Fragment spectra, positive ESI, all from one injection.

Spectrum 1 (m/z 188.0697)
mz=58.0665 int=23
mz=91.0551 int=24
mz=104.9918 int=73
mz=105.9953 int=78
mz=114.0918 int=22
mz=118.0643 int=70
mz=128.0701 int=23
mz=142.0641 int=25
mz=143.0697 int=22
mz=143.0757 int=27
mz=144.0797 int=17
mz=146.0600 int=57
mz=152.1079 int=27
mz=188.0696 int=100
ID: Mass differences fit CO2 to 144.0797, CH2O2 to 142.0641. By mass alone: 118.0643 C8H8N+, 114.0918 C6H12NO+, 91.0551 C7H7+. Commonly read as 91.0551 (benzyl or tropylium), though other structures fit. Elutes at 0.4 min.

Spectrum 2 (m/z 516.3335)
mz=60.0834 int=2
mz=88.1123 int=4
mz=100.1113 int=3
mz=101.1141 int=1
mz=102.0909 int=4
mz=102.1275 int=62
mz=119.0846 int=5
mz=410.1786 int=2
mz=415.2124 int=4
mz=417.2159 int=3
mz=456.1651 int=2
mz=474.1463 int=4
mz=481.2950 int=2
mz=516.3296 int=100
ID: Formula candidates: C30H46NO6+ 0.47. By mass alone: 119.0846 C9H11+, 102.1275 C6H16N+, 100.1113 C6H14N+, 88.1123 C5H14N+. Elutes at 0.8 min.

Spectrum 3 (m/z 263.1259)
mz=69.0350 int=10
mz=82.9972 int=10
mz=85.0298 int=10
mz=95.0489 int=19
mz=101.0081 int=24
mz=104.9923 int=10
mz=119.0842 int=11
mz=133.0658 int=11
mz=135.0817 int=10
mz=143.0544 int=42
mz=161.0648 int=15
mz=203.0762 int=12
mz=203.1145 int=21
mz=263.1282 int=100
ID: Not annotated. Elutes at 1.1 min.

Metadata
This injection: run type: pooled QC
Project: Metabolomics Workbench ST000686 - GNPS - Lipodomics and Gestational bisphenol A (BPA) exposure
